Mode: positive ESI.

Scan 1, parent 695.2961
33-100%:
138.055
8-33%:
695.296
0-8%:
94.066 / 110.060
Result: By mass alone: 138.055 C7H8NO2+, 94.066 C6H8N+. CE 27.5.

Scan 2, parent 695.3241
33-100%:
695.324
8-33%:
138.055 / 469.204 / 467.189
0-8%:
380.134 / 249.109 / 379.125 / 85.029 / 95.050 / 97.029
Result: Ion formula probably C33H52NaO14+. CE 27.5.
Peaks: 85.029 = C4H5O2+; 95.050 = C6H7O+; 97.029 = C5H5O2+; 249.109 = C12H18NaO4+; 379.125 = C15H23O11+; 467.189 = C21H32NaO10+; 469.204 = C21H34NaO10+; 695.324 = C33H52NaO14+ (precursor)

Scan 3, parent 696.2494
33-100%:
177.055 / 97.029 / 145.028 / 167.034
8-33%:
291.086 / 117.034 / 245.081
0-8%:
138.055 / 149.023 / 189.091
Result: Ion C32H42NO16+, likely [M+NH4]+ of C32H38O16; structure open. CE 27.5.
Peaks: 97.029 = C5H5O2+; 117.034 = C8H5O+; 145.028 = C9H5O2+; 149.023 = C8H5O3+; 167.034 = C8H7O4+; 177.055 = C10H9O3+; 189.091 = C12H13O2+; 245.081 = C14H13O4+; 291.086 = C15H15O6+

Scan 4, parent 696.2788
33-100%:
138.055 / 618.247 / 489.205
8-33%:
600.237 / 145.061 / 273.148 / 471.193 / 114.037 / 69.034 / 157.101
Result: By mass alone: 157.101 C12H13+, 145.061 C5H9N2O3+, 138.055 C7H8NO2+. CE 27.5.

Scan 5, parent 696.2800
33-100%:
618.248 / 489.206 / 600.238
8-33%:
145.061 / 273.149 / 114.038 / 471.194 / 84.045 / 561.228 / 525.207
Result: By mass alone: 145.061 C5H9N2O3+, 84.045 C4H6NO+. CE 27.5.

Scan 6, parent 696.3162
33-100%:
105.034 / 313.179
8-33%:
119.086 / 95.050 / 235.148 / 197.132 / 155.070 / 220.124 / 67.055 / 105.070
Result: By mass alone: 155.070 C8H11O3+, 119.086 C9H11+, 105.070 C8H9+, 95.050 C6H7O+. Formula candidates: C41H46NO9+, score 0.31. CE 27.5.

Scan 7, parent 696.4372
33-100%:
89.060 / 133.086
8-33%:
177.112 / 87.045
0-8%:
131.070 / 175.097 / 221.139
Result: Likely HO-PEG15-OH, OCCOCCOCCOCCOCCOCCOCCOCCOCCOCCOCCOCCOCCOCCOCCO (C30H62O16, [M+NH4]+). Likely class: Organooxygen compounds. CE 27.5.
Candidates for C30H62O16 [M+NH4]+, with the chance of each: HO-PEG15-OH, OCCOCCOCCOCCOCCOCCOCCOCCOCCOCCOCCOCCOCCOCCOCCO (89%); other (11%)
Peaks: 87.045 = C4H7O2+; 89.060 = C4H9O2+ (piece *CCOCCO); 131.070 = C6H11O3+; 133.086 = C6H13O3+ (piece *CCOCCOCCO); 175.097 = C8H15O4+; 177.112 = C8H17O4+ (piece *CCOCCOCCOCCO); 221.139 = C10H21O5+ (piece *CCOCCOCCOCCOCCO)

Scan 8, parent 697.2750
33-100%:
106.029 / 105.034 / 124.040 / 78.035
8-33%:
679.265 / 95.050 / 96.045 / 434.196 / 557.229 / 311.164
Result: Ion C39H41N2O10+, likely [M+H]+ of C39H40N2O10; structure open. Likely class: Prenol lipids. CE 27.5.
Peaks: 78.035 = C5H4N+; 95.050 = C6H7O+; 96.045 = C5H6NO+; 105.034 = C7H5O+; 106.029 = C6H4NO+; 124.040 = C6H6NO2+; 311.164 = C20H23O3+; 434.196 = C26H28NO5+; 557.229 = C32H33N2O7+; 679.265 = C39H39N2O9+

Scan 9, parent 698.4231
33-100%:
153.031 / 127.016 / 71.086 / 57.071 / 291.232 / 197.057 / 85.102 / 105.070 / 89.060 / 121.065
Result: By mass alone: 121.065 C8H9O+, 105.070 C8H9+, 89.060 C4H9O2+, 85.102 C6H13+. CE 27.5.

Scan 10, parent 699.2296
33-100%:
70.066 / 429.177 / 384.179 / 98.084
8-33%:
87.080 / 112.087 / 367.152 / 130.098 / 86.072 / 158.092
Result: By mass alone: 158.092 C6H12N3O2+, 130.098 C5H12N3O+, 112.087 C5H10N3+. CE 27.5.

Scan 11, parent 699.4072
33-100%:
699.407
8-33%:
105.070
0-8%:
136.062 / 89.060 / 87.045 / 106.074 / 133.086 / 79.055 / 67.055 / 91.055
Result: Ion formula probably C38H60NaO10+. CE 27.5.
Peaks: 67.055 = C5H7+; 79.055 = C6H7+; 87.045 = C4H7O2+; 91.055 = C7H7+; 105.070 = C8H9+; 699.407 = C38H60NaO10+ (precursor)

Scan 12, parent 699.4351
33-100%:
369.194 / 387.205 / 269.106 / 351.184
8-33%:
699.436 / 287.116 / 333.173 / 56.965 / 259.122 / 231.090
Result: Formula candidates: C36H64N2O9P+, score 0.36. CE 27.5.

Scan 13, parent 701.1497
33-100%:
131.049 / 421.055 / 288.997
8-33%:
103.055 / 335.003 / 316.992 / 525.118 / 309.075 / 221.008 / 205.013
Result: Losses from the precursor: C6H8O6 to 525.118. Formula candidates: C36H29O15+, score 0.63. If right, neutral C36H28O15, [M+H]+. Under C36H29O15+: assigned ions: 525.118 C30H21O9+, 421.055 C22H13O9+, 309.075 C18H13O5+, 131.049 C9H7O+, 103.055 C8H7+. CE 27.5.

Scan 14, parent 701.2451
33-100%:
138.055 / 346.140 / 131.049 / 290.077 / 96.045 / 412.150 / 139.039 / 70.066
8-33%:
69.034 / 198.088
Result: Formula candidates: C33H38FN4O12+, score 0.81. If right, neutral C33H37FN4O12, [M+H]+. Under C33H38FN4O12+: assigned ions: 346.140 C17H20N3O5+, 290.077 C13H12N3O5+, 198.088 C8H12N3O3+, 139.039 C7H7O3+, 138.055 C7H8NO2+, 131.049 C9H7O+, 70.066 C4H8N+, 69.034 C4H5O+. CE 27.5.

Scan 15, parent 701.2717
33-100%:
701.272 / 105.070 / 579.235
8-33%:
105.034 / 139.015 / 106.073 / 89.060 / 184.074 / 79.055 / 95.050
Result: By mass alone: 105.070 C8H9+, 95.050 C6H7O+, 89.060 C4H9O2+. CE 27.5.

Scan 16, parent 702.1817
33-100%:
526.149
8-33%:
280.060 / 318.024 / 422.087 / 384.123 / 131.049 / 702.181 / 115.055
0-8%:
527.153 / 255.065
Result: Ion formula probably C36H32NO14+. CE 27.5.
Peaks: 115.055 = C9H7+; 131.049 = C9H7O+; 255.065 = C15H11O4+; 280.060 = C16H10NO4+; 318.024 = C14H8NO8+; 384.123 = C24H18NO4+; 422.087 = C22H16NO8+; 526.149 = C30H24NO8+; 702.181 = C36H32NO14+ (precursor)

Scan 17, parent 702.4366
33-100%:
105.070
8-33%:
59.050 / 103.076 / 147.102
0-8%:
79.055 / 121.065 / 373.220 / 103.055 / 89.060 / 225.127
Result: By mass alone: 147.102 C7H15O3+, 121.065 C8H9O+, 105.070 C8H9+, 103.076 C5H11O2+, 103.055 C8H7+, 79.055 C6H7+. CE 27.5.

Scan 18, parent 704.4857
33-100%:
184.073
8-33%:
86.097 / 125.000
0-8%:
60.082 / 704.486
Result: Formula candidates: C37H71NO9P+, score 0.82; C42H67NNaO6+, score 0.09. If right, neutral C37H70NO9P, [M+H]+. Under C37H71NO9P+: assigned ions: 184.073 C5H15NO4P+, 125.000 C2H6O4P+, 86.097 C5H12N+, 60.082 C3H10N+. CE 27.5.

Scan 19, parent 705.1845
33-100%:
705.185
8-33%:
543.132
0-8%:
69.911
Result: Ion formula probably C27H38NaO20+. CE 27.5.
Peaks: 543.132 = C21H28NaO15+; 705.185 = C27H38NaO20+ (precursor)

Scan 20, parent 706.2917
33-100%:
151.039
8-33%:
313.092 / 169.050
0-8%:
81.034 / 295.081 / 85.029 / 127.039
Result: Ion formula probably C31H48NO17+. CE 27.5.
Peaks: 81.034 = C5H5O+; 85.029 = C4H5O2+; 127.039 = C6H7O3+; 151.039 = C8H7O3+; 169.050 = C8H9O4+; 295.081 = C14H15O7+; 313.092 = C14H17O8+

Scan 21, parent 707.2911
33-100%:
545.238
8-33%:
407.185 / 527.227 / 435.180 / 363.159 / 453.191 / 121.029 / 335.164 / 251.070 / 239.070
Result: Ion C35H47O15+, likely [M+H]+ of C35H46O15; structure open. CE 27.5.
Peaks: 121.029 = C7H5O2+; 239.070 = C15H11O3+; 251.070 = C16H11O3+; 335.164 = C22H23O3+; 363.159 = C23H23O4+; 407.185 = C25H27O5+; 435.180 = C26H27O6+; 453.191 = C26H29O7+; 527.227 = C29H35O9+; 545.238 = C29H37O10+

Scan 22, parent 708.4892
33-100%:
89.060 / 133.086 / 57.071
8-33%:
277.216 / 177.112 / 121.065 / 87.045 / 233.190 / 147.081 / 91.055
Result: Tentatively Octoxynol-11, CC(C)(C)CC(C)(C)c1ccc(OCCOCCOCCOCCOCCOCCOCCOCCOCCOCCOCCO)cc1 (C36H66O12, [M+NH4]+). Likely class: Benzene and substituted derivatives. CE 27.5.
Candidates for C36H66O12 [M+NH4]+, with the chance of each: Octoxynol-11, CC(C)(C)CC(C)(C)c1ccc(OCCOCCOCCOCCOCCOCCOCCOCCOCCOCCOCCO)cc1 (64%); CCCCCCCCc1ccc(OCCOCCOCCOCCOCCOCCOCCOCCOCCOCCOCCO)cc1 (3%); other (33%)
Peaks: 57.071 = C4H9+; 87.045 = C4H7O2+; 89.060 = C4H9O2+; 91.055 = C7H7+; 121.065 = C8H9O+; 133.086 = C6H13O3+; 147.081 = C10H11O+; 177.112 = C8H17O4+; 233.190 = C16H25O+; 277.216 = C18H29O2+

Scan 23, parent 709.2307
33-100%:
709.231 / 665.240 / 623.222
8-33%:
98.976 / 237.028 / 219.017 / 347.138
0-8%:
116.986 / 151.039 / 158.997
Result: Losses from the precursor: CO2 to 665.240. CE 27.5.

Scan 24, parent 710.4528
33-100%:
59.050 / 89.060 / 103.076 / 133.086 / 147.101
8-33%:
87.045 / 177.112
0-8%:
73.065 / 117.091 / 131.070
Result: Tentatively COCCOCCOCCOCCOCCOCCOCCOCCOCCOCCOCCOCCOCCOCCOCCO (C31H64O16, [M+NH4]+). Likely class: Organooxygen compounds. CE 27.5.
Candidates for C31H64O16 [M+NH4]+, with the chance of each: COCCOCCOCCOCCOCCOCCOCCOCCOCCOCCOCCOCCOCCOCCOCCO (53%); other (47%)
Peaks: 59.050 = C3H7O+; 73.065 = C4H9O+; 87.045 = C4H7O2+; 89.060 = C4H9O2+; 103.076 = C5H11O2+; 117.091 = C6H13O2+; 131.070 = C6H11O3+; 133.086 = C6H13O3+; 147.101 = C7H15O3+; 177.112 = C8H17O4+

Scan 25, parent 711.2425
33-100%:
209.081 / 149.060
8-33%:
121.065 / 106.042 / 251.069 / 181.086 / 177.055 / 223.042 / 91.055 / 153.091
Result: By mass alone: 121.065 C8H9O+, 91.055 C7H7+. CE 27.5.

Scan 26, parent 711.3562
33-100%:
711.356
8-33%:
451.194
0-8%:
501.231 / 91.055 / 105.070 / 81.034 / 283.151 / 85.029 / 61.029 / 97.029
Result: Ion formula probably C34H56NaO14+. CE 27.5.
Peaks: 61.029 = C2H5O2+; 81.034 = C5H5O+; 85.029 = C4H5O2+; 91.055 = C7H7+; 97.029 = C5H5O2+; 105.070 = C8H9+; 283.151 = C13H24NaO5+; 451.194 = C21H32NaO9+; 501.231 = C22H38NaO11+; 711.356 = C34H56NaO14+ (precursor)

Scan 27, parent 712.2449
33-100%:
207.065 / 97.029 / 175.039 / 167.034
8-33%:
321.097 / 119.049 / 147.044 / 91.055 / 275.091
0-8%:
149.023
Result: Tentatively COc1cc(C=CC(=O)OC2C(O)C(CO)OC2(CO)OC2OC(COC(=O)C=Cc3ccc(O)cc3)C(O)C(O)C2O)cc(OC)c1O or a related isomer (C32H38O17, [M+NH4]+). CE 27.5.
Peaks: 91.055 = C7H7+; 97.029 = C5H5O2+; 119.049 = C8H7O+; 147.044 = C9H7O2+; 149.023 = C8H5O3+; 167.034 = C8H7O4+; 175.039 = C10H7O3+; 207.065 = C11H11O4+; 275.091 = C15H15O5+; 321.097 = C16H17O7+

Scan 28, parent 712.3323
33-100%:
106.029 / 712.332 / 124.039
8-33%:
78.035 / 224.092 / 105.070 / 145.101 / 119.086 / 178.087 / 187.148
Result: Ion formula probably C38H50NO12+. CE 27.5.
Peaks: 78.035 = C5H4N+; 105.070 = C8H9+; 106.029 = C6H4NO+; 119.086 = C9H11+; 124.039 = C6H6NO2+; 145.101 = C11H13+; 178.087 = C10H12NO2+; 187.148 = C14H19+; 224.092 = C11H14NO4+; 712.332 = C38H50NO12+ (precursor)

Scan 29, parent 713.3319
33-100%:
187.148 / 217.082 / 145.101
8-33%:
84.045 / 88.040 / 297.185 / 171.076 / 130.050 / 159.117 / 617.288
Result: By mass alone: 171.076 C7H11N2O3+, 159.117 C12H15+, 145.101 C11H13+, 130.050 C5H8NO3+, 88.040 C3H6NO2+, 84.045 C4H6NO+. CE 27.5.

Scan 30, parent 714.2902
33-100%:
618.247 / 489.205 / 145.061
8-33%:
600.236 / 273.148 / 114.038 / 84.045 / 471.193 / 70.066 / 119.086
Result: By mass alone: 145.061 C5H9N2O3+, 119.086 C9H11+, 84.045 C4H6NO+. CE 27.5.

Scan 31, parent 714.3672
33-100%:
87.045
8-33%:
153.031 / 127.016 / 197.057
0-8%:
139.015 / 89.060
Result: By mass alone: 89.060 C4H9O2+, 87.045 C4H7O2+. Formula candidates: C33H57NNaO14+, score 0.14. CE 27.5.

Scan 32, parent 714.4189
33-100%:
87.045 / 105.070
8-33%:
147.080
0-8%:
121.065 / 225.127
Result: Formula candidates: C33H65NO13P+, score 0.51. Under C33H65NO13P+: main product ions: 225.127 C16H17O+, 147.080 C10H11O+, 121.065 C8H9O+, 105.070 C8H9+, 87.045 C4H7O2+. CE 27.5.

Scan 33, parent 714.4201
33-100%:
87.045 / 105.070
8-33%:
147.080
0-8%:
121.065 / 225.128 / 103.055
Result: By mass alone: 121.065 C8H9O+, 105.070 C8H9+, 87.045 C4H7O2+. CE 27.5.

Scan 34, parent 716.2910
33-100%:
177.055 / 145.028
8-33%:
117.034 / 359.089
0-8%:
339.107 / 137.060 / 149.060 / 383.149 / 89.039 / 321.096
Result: Ion C36H46NO14+, likely [M+NH4]+ of C36H42O14; structure open. CE 27.5.
Candidates for C36H42O14 [M+NH4]+, with the chance of each: COc1cc(C=CC(=O)OCC2OC(Oc3ccc(CC4COC(c5ccc(O)c(OC)c5)C4CO)cc3OC)C(O)C(O)C2O)ccc1O (15%); COc1cc(C=CC(=O)OCC2OC(OCC3C(Cc4ccc(O)c(OC)c4)COC3c3ccc(O)c(OC)c3)C(O)C(O)C2O)ccc1O (9%); other (76%)
Peaks: 89.039 = C7H5+; 117.034 = C8H5O+; 137.060 = C8H9O2+; 145.028 = C9H5O2+; 149.060 = C9H9O2+; 177.055 = C10H9O3+; 321.096 = C16H17O7+; 339.107 = C16H19O8+; 383.149 = C22H23O6+

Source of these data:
Species named by the depositors: Scutellaria barbata
Acquired on: Q Exactive
Title: Reference metabolome of Scutellaria barbata, several tissues, redundant spectra removed
